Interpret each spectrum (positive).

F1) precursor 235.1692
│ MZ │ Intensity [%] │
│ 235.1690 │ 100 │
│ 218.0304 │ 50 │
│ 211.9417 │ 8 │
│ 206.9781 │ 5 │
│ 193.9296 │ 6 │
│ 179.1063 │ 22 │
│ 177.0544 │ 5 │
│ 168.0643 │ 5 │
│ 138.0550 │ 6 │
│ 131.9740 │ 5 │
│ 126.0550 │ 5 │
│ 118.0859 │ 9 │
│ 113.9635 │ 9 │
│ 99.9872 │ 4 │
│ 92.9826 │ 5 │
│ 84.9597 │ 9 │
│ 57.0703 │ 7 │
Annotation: Composition C15H23O2+; not identified further. A better scan would help confirm this. It comes off at 2.3 min.

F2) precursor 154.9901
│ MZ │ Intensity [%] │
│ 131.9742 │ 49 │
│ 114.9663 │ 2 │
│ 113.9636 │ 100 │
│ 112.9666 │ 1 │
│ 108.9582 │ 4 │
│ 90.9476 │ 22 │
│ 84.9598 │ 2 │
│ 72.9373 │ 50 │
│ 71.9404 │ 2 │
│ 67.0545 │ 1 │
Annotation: Likely inorganic or metal-containing ion. Confidence 0.80. It comes off at 2.3 min.

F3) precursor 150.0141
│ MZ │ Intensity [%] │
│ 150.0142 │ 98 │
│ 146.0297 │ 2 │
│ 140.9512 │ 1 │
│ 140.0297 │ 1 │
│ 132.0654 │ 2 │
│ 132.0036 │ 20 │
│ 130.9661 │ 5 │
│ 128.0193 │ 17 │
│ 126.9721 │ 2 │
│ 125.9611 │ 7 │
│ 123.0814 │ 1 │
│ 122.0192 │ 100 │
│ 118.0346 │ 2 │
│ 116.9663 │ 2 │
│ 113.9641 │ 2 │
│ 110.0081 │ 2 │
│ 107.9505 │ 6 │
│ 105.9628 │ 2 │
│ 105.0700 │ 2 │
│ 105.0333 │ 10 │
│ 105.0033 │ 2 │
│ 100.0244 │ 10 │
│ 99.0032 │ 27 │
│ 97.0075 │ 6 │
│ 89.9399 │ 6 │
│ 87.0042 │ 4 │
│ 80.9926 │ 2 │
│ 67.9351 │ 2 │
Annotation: Losses from the precursor: H2O to 132.0036, CO to 122.0192. It comes off at 2.3 min.

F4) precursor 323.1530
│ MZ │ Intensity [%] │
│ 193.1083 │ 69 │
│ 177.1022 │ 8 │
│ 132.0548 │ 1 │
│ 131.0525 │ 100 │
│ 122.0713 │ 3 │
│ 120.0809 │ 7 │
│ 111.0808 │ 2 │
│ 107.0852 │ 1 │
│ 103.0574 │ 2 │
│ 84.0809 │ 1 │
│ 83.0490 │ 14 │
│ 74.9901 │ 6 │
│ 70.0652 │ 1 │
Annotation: Candidate ion formulas, none certain: C15H23N4O2S+ (score 0.71, explains 97%). If right, neutral C15H22N4O2S, [M+H]+. Under C15H23N4O2S+: peaks explained: 193.1083 C9H13N4O+, 177.1022 C10H13N2O+, 131.0525 C6H11OS+, 120.0809 C8H10N+, 83.0490 C5H7O+, 74.9901 C2H3OS+. It comes off at 2.4 min.

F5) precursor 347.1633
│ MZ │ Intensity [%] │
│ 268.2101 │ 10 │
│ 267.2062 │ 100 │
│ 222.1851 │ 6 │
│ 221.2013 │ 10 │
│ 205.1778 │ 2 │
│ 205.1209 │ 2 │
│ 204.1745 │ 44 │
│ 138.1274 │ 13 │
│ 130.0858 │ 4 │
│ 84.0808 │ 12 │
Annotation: Losses from the precursor: SO3 to 267.2062. Candidate ion formulas, none certain: C15H27N2O5S+ (score 0.73, explains 84%). If right, neutral C15H26N2O5S, [M+H]+. Under C15H27N2O5S+: fragment formulas: 267.2062 C15H27N2O2+, 222.1851 C14H24NO+, 221.2013 C14H25N2+, 204.1745 C14H22N+, 138.1274 C9H16N+, 84.0808 C5H10N+. It comes off at 2.4 min.

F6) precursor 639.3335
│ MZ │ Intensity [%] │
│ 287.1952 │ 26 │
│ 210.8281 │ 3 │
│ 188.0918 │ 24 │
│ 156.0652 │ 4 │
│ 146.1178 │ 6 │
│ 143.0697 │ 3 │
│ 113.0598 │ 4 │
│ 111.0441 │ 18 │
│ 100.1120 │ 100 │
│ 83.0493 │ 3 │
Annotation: By mass alone: 146.1178 C7H16NO2+, 111.0441 C6H7O2+, 100.1120 C6H14N+. It comes off at 2.4 min.

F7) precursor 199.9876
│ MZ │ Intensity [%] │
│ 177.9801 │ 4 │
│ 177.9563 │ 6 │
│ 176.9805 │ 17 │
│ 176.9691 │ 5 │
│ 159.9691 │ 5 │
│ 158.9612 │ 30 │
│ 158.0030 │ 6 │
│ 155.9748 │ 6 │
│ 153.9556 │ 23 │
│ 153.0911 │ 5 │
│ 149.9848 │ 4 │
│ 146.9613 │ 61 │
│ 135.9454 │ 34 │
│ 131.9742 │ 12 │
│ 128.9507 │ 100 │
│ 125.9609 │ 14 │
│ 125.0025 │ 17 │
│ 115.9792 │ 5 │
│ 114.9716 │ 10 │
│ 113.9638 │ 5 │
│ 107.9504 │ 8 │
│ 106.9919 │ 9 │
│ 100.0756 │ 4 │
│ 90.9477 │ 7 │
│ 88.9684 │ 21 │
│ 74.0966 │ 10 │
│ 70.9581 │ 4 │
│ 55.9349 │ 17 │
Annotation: Likely inorganic or metal-containing ion. Confidence 0.80. It comes off at 2.4 min.

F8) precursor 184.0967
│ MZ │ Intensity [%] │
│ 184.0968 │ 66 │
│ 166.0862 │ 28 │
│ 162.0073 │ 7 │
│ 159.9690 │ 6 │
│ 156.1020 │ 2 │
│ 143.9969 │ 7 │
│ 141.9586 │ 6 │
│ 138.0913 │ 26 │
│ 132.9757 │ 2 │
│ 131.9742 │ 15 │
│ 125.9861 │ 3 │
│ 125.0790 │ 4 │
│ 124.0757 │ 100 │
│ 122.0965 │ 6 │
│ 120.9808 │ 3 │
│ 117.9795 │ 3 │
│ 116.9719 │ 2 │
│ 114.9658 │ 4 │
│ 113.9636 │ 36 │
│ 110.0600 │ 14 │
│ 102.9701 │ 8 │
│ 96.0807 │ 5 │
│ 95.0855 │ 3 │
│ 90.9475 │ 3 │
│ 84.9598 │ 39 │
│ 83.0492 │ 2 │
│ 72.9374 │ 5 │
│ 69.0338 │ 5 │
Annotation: Ion C9H14NO3+, likely [M+H]+ of C9H13NO3; structure open. A better scan would help confirm this. Confidence 0.85. It comes off at 2.4 min.
Annotated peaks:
- 69.0338 C4H5O+
- 96.0807 C6H10N+
- 110.0600 C6H8NO+
- 122.0965 C8H12N+
- 124.0757 C7H10NO+
- 138.0913 C8H12NO+
- 166.0862 C9H12NO2+
- 184.0968 C9H14NO3+ precursor
Candidates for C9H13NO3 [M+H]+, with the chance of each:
- CC1(C)OC(=O)C2C(=O)NCCC21 (0.06)
- O=C(O)CC12CCCN1C(=O)CC2 (in silico) (0.04)
- something else (0.90)

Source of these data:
Organism: Mus musculus
Instrument: Q Exactive
Preparation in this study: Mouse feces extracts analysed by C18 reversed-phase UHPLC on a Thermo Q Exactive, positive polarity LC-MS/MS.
Genotype: wild type
Medium: high-fat diet
Material: feces
Project: SEED - Fpr1
Repository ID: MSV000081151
